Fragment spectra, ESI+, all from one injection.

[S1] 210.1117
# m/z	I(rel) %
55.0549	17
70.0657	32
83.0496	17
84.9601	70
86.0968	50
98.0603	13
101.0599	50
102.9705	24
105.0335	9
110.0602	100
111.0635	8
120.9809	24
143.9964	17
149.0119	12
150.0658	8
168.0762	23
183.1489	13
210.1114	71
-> Low-mass fragments fit 110.0602 C6H8NO+, 101.0599 C5H9O2+, 98.0603 C5H8NO+, 86.0968 C5H12N+, 83.0496 C5H7O+, 70.0657 C4H8N+, 55.0549 C4H7+. Often a marker: 86.0968 (leucine or isoleucine immonium), 70.0657 (proline immonium); isomers are possible. No formula scored well. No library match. RT 324 s.

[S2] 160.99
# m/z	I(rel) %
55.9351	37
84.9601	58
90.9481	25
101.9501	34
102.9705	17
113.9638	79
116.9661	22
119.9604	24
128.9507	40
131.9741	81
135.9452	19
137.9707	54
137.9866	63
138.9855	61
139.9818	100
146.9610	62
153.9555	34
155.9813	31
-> Reads as inorganic or metal-containing ion. Confidence 0.80. RT 323 s.

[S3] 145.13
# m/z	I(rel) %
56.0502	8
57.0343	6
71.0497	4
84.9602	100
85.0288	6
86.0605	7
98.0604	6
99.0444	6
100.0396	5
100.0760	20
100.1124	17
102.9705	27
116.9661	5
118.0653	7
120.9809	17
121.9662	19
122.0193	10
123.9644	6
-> No formula scored well. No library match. RT 315 s.

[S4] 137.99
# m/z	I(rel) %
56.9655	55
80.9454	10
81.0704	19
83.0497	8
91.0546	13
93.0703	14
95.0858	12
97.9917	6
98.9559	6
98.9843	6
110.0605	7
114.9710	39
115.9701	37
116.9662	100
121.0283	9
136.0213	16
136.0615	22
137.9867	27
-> No formula scored well. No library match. RT 320 s.

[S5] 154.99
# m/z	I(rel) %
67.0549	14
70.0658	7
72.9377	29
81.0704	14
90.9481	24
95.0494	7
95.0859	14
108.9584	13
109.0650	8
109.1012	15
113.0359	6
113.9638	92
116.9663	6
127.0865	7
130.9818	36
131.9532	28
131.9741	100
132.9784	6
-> Reads as iron adduct ion (FeC4H7N2O+). Confidence 0.94. RT 317 s.

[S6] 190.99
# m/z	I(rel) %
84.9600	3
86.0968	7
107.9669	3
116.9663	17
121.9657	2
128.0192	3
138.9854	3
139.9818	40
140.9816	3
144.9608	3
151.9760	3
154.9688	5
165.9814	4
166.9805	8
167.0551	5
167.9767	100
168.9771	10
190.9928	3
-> Reads as inorganic or metal-containing ion. Confidence 0.80. RT 323 s.

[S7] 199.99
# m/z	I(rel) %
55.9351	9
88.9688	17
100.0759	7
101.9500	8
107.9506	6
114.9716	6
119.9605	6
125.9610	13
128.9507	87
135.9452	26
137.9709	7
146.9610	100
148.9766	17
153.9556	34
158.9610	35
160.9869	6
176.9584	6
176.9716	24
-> Reads as inorganic or metal-containing ion. Confidence 0.80. RT 322 s.

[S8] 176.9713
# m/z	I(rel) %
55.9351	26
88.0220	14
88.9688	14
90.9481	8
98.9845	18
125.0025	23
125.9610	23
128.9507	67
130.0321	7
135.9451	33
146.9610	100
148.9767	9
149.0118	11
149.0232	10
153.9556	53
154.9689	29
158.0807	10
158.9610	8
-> Reads as inorganic or metal-containing ion. Confidence 0.80. RT 317 s.

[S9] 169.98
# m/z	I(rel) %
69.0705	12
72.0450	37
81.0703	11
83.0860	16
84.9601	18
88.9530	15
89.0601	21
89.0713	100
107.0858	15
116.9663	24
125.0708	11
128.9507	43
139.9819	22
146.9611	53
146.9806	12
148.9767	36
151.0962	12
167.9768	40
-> No formula scored well. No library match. RT 317 s.

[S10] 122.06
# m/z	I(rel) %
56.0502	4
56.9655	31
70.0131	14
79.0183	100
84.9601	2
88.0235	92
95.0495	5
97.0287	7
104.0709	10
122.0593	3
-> Low-mass fragments fit 79.0183 C5H3O+. No formula scored well. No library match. RT 322 s.

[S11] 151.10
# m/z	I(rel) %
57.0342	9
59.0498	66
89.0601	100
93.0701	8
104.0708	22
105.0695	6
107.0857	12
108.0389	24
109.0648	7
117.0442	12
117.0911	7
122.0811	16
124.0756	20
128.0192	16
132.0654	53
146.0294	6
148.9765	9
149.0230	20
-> Low-mass fragments fit 124.0756 C7H10NO+, 109.0648 C7H9O+, 107.0857 C8H11+, 93.0701 C7H9+. No formula scored well. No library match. RT 319 s.

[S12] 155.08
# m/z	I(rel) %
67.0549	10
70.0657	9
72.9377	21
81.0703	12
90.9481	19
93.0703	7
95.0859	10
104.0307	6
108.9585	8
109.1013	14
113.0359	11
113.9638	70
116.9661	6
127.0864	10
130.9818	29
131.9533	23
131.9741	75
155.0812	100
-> Low-mass fragments fit 81.0703 C6H9+, 70.0657 C4H8N+. No formula scored well. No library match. RT 320 s.

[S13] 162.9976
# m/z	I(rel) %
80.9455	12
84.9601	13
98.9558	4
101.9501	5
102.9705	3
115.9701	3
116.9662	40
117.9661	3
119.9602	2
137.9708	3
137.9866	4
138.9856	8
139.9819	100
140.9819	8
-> Reads as inorganic or metal-containing ion. Confidence 0.80. RT 315 s.

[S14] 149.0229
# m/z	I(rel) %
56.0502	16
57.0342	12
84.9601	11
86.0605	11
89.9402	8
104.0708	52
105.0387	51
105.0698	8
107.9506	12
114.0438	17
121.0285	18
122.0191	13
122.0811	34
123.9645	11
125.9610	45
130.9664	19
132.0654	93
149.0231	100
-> Low-mass fragments fit 86.0605 C4H8NO+, 57.0342 C3H5O+. No formula scored well. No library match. RT 320 s.

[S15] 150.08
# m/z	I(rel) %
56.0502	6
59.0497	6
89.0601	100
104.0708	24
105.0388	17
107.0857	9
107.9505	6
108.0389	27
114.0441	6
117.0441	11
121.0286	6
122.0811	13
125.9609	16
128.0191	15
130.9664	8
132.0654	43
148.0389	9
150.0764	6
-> Low-mass fragments fit 56.0502 C3H6N+. No formula scored well. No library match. RT 320 s.

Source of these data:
Source: Nostoc punctiforme
Instrument: Q Exactive
Preparation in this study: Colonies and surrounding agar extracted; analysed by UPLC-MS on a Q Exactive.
Strain: ATCC 29133 (PCC 73102)
Medium: BG11 agar (with nitrogen)
Extract: colony and surrounding agar
Genotype: wild type
Dataset: Nostoc punctiforme ATCC 29133
Repository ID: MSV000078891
